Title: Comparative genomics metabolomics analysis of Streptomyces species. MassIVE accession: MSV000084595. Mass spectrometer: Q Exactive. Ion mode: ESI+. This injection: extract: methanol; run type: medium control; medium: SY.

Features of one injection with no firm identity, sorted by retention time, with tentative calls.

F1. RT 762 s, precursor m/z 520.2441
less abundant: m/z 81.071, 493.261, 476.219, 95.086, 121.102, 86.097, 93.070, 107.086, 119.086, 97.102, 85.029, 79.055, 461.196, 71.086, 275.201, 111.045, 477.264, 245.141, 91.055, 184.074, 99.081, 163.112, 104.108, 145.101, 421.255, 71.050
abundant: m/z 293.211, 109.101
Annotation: Candidate ion formulas, none certain: C29H34N3O6+ (score 0.23, explains 90%). Fragments with one fitting formula: 163.112 C11H15O+, 145.101 C11H13+, 121.102 C9H13+, 119.086 C9H11+, 111.045 C6H7O2+, 109.101 C8H13+, 107.086 C8H11+, 104.108 C5H14NO+, 99.081 C6H11O+, 97.102 C7H13+, 95.086 C7H11+, 93.070 C7H9+, 91.055 C7H7+, 86.097 C5H12N+, 85.029 C4H5O2+, 81.071 C6H9+, 79.055 C6H7+, 71.086 C5H11+, 71.050 C4H7O+.

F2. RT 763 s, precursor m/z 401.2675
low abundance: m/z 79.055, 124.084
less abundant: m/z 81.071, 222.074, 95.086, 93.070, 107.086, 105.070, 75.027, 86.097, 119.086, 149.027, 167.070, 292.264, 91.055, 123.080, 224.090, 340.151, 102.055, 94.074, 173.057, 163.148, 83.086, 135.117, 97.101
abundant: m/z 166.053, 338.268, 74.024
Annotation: Fragments with one fitting formula: 163.148 C12H19+, 135.117 C10H15+, 123.080 C8H11O+, 119.086 C9H11+, 107.086 C8H11+, 105.070 C8H9+, 102.055 C4H8NO2+, 97.101 C7H13+, 95.086 C7H11+, 93.070 C7H9+, 91.055 C7H7+, 86.097 C5H12N+, 83.086 C6H11+, 81.071 C6H9+, 79.055 C6H7+, 74.024 C2H4NO2+. Commonly read as 91.055 (benzyl or tropylium), 86.097 (leucine or isoleucine immonium), though other structures fit.

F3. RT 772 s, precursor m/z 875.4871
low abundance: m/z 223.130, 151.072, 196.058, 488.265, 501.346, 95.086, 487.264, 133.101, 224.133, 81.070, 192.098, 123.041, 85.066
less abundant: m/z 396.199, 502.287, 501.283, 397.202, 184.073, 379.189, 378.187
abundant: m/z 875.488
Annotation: Fragments with one fitting formula: 133.101 C10H13+, 95.086 C7H11+, 81.070 C6H9+.

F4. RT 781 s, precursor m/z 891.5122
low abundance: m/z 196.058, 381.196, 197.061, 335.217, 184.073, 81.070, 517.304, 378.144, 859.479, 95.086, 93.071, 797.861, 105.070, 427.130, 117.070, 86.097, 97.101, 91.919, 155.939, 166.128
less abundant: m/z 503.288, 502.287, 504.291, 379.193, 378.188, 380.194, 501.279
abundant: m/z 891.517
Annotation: Fragments with one fitting formula: 117.070 C9H9+, 105.070 C8H9+, 97.101 C7H13+, 95.086 C7H11+, 93.071 C7H9+, 86.097 C5H12N+, 81.070 C6H9+.

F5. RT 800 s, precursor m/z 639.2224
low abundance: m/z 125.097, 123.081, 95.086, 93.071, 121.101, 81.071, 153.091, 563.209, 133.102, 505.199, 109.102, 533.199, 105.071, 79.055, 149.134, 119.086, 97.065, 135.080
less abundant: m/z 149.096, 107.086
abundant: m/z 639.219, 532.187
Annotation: Fragments with one fitting formula: 149.096 C10H13O+, 133.102 C10H13+, 125.097 C8H13O+, 123.081 C8H11O+, 121.101 C9H13+, 109.102 C8H13+, 107.086 C8H11+, 93.071 C7H9+, 81.071 C6H9+.

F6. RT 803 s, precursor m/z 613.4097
less abundant: m/z 81.070 [C6H9+], 133.101 [C10H13+], 161.096 [C11H13O+], 95.050 [C6H7O+], 173.132 [C13H17+], 145.101 [C11H13+], 109.065 [C7H9O+], 121.065 [C8H9O+], 105.070 [C8H9+], 149.096 [C10H13O+], 147.117 [C11H15+], 135.081 [C9H11O+], 123.117 [C9H15+], 79.055 [C6H7+], 111.081 [C7H11O+], 163.112 [C11H15O+], 161.132 [C12H17+], 131.086 [C10H11+]
abundant: m/z 83.061, 95.086 [C7H11+], 109.102 [C8H13+], 107.086 [C8H11+], 99.081 [C6H11O+], 119.086 [C9H11+], 121.101 [C9H13+], 93.070 [C7H9+], 123.081 [C8H11O+], 137.096 [C9H13O+]
Annotation: Composition C37H57O7+; not identified further.

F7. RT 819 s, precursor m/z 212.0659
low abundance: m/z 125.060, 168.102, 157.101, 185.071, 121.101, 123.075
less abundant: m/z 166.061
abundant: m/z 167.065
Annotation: Precursor loses CH2O2 to 166.061.

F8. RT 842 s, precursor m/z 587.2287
low abundance: m/z 527.207 [C33H27N4O3+ (C2H4O2 lost)], 543.239 [C34H31N4O3+ (CO2 lost)], 481.206 [C34H27NO2+•], 484.228 [C34H30NO2+], 496.189 [C29H26N3O5+ (C6H5N lost)], 482.210, 440.200, 439.192, 499.212 [C32H27N4O2+ (C3H4O3 lost)], 487.213 [C31H27N4O2+], 425.176 [C29H21N4+], 500.220, 441.208, 468.197 [C33H26NO2+], 485.198 [C31H25N4O2+], 456.231 [C31H28N4+•], 454.218 [C33H28NO+], 513.185, 472.192 [C32H26NO3+], 428.211, 467.179, 486.206, 495.180, 453.207
less abundant: m/z 511.213 [C33H27N4O2+ (C2H4O3 lost)], 455.223, 483.219
abundant: m/z 587.229 [precursor]
Annotation: Ion C35H31N4O5+, likely [M+H]+ of C35H30N4O5; structure open.
Ranked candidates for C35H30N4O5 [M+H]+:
- C=CC1=C(C)c2cc3[nH]c(c(C=CC(=O)O)c3C)c3c4nc(cc5[nH]c(cc1n2)c(C)c5C=C)C(C)=C4C(=O)C3C(=O)OC: 0.30
- none of these: 0.70

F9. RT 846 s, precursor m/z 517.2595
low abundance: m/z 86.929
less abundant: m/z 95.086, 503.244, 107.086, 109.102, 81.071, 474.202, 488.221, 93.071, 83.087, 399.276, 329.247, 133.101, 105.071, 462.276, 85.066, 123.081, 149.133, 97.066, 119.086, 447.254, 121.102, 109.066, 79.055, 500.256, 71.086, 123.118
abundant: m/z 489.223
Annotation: Fragments with one fitting formula: 133.101 C10H13+, 123.081 C8H11O+, 121.102 C9H13+.

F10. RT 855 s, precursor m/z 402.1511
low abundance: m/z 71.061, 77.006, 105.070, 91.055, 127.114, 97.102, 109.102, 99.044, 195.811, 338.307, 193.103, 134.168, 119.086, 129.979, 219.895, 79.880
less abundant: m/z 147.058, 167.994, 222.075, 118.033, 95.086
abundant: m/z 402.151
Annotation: Ion formula probably C19H25NNaO7+. Another ion of the same compound would help confirm this.

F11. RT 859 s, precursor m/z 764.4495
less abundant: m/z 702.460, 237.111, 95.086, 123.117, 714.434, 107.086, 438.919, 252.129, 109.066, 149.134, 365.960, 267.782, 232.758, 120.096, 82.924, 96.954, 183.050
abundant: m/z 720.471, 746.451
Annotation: Fragments with one fitting formula: 123.117 C9H15+, 107.086 C8H11+, 95.086 C7H11+.

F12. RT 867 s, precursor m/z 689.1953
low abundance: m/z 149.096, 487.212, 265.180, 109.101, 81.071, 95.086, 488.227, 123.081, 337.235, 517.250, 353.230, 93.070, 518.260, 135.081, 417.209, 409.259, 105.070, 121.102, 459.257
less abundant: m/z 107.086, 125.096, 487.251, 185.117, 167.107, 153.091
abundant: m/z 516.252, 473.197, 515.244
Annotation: Fragments with one fitting formula: 149.096 C10H13O+, 135.081 C9H11O+, 125.096 C8H13O+, 123.081 C8H11O+, 109.101 C8H13+, 107.086 C8H11+, 95.086 C7H11+, 93.070 C7H9+, 81.071 C6H9+.

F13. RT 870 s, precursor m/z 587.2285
low abundance: m/z 527.207 [C33H27N4O3+ (C2H4O2 lost)], 543.239 [C34H31N4O3+ (CO2 lost)], 481.205 [C34H27NO2+•], 500.221, 482.210, 484.230 [C34H30NO2+], 496.190, 440.199 [C27H26N3O3+], 499.213 [C32H27N4O2+ (C3H4O3 lost)], 487.214 [C31H27N4O2+], 439.192, 468.196 [C33H26NO2+], 441.208, 425.176, 456.231 [C31H28N4+•], 485.198 [C31H25N4O2+], 454.217 [C33H28NO+], 513.197, 428.211, 81.071 [C6H9+], 472.191 [C32H26NO3+], 467.188 [C31H23N4O+], 453.209 [C31H25N4+], 95.086 [C7H11+]
less abundant: m/z 511.213 [C33H27N4O2+ (C2H4O3 lost)], 455.223, 483.220 [C32H27N4O+]
abundant: m/z 587.229 [precursor]
Annotation: Ion C35H31N4O5+, likely [M+H]+ of C35H30N4O5; structure open. Class: Tetrapyrroles and derivatives.
Ranked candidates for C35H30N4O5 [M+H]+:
- C=CC1=C(C)c2cc3[nH]c(c(C=CC(=O)O)c3C)c3c4nc(cc5[nH]c(cc1n2)c(C)c5C=C)C(C)=C4C(=O)C3C(=O)OC: 0.30
- none of these: 0.70

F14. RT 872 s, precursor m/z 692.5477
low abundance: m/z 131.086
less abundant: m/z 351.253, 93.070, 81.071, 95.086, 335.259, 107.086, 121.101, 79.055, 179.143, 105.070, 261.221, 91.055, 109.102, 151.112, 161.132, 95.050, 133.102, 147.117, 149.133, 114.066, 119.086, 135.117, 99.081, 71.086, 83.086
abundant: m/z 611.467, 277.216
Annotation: Candidate ion formulas, none certain: C41H74NO7+ (score 0.32, explains 100%). Fragments with one fitting formula: 161.132 C12H17+, 151.112 C10H15O+, 149.133 C11H17+, 147.117 C11H15+, 135.117 C10H15+, 133.102 C10H13+, 131.086 C10H11+, 121.101 C9H13+, 119.086 C9H11+, 114.066 C4H8N3O+, 109.102 C8H13+, 107.086 C8H11+, 105.070 C8H9+, 99.081 C6H11O+, 95.086 C7H11+, 95.050 C6H7O+, 93.070 C7H9+, 91.055 C7H7+, 83.086 C6H11+, 81.071 C6H9+, 79.055 C6H7+, 71.086 C5H11+. Commonly read as 91.055 (benzyl or tropylium), though other structures fit.

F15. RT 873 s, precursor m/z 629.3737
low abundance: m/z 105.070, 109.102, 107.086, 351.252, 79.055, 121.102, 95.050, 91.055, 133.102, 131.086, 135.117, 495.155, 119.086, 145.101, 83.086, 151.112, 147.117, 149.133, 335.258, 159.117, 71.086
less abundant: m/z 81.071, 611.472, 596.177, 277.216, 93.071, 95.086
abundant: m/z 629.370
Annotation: Fragments with one fitting formula: 159.117 C12H15+, 151.112 C10H15O+, 149.133 C11H17+, 147.117 C11H15+, 145.101 C11H13+, 135.117 C10H15+, 133.102 C10H13+, 131.086 C10H11+, 121.102 C9H13+, 119.086 C9H11+, 109.102 C8H13+, 107.086 C8H11+, 105.070 C8H9+, 95.086 C7H11+, 95.050 C6H7O+, 93.071 C7H9+, 91.055 C7H7+, 83.086 C6H11+, 81.071 C6H9+, 79.055 C6H7+, 71.086 C5H11+. Commonly read as 91.055 (benzyl or tropylium), though other structures fit.

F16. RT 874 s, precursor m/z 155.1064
low abundance: m/z 155.107 [precursor], 127.073, 137.096 [C9H13O+ (H2O lost)], 86.072, 81.071 [C6H9+ (C3H6O2 lost)], 95.050 [C6H7O+ (C3H8O lost)], 109.065 [C7H9O+ (C2H6O lost)], 153.071, 91.055 [C7H7+ (C2H8O2 lost)], 99.045 [C5H7O2+ (C4H8 lost)]
less abundant: m/z 113.096 [C7H13O+ (C2H2O lost)], 97.065 [C6H9O+ (C3H6O lost)], 95.086 [C7H11+ (C2H4O2 lost)], 109.101 [C8H13+ (CH2O2 lost)]
abundant: m/z 114.067
Annotation: Ion C9H15O2+, likely [M+H]+ of C9H14O2; structure open.
Ranked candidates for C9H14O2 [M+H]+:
- 2-nonen-4-olide, CCCCCC1C=CC(=O)O1: 0.19
- 5-butyl-3-methylideneoxolan-2-one, C=C1CC(CCCC)OC1=O: 0.09
- 7,7-dimethoxybicyclo[2.2.1]hept-2-ene, COC1(OC)C2C=CC1CC2: 0.03
- none of these: 0.69

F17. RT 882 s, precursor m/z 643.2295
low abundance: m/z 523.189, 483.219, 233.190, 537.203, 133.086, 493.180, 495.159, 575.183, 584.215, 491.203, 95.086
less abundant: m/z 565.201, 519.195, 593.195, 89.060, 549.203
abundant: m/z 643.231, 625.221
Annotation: Precursor loses H2O to 625.221. Fragments with one fitting formula: 133.086 C6H13O3+, 89.060 C4H9O2+. Commonly read as 89.060 (polyethylene glycol unit), though other structures fit.

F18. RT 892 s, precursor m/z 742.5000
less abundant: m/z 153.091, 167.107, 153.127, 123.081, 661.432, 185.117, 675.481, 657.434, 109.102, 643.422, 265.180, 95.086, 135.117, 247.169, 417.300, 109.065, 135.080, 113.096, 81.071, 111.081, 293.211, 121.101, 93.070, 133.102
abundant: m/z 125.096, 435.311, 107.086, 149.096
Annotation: Candidate ion formulas, none certain: C42H68N3O8+ (score 0.10, explains 100%). Fragments with one fitting formula: 153.127 C10H17O+, 149.096 C10H13O+, 135.117 C10H15+, 133.102 C10H13+, 125.096 C8H13O+, 123.081 C8H11O+, 121.101 C9H13+, 113.096 C7H13O+, 111.081 C7H11O+, 109.102 C8H13+, 109.065 C7H9O+, 107.086 C8H11+, 95.086 C7H11+, 93.070 C7H9+, 81.071 C6H9+.

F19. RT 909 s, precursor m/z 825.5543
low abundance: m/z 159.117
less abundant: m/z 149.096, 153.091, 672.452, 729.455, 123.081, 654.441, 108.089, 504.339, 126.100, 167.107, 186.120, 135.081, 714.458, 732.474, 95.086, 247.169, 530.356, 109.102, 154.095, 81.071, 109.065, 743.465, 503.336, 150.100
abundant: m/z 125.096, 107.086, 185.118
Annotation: Fragments with one fitting formula: 159.117 C12H15+, 149.096 C10H13O+, 135.081 C9H11O+, 125.096 C8H13O+, 123.081 C8H11O+, 109.102 C8H13+, 109.065 C7H9O+, 107.086 C8H11+, 95.086 C7H11+, 81.071 C6H9+.
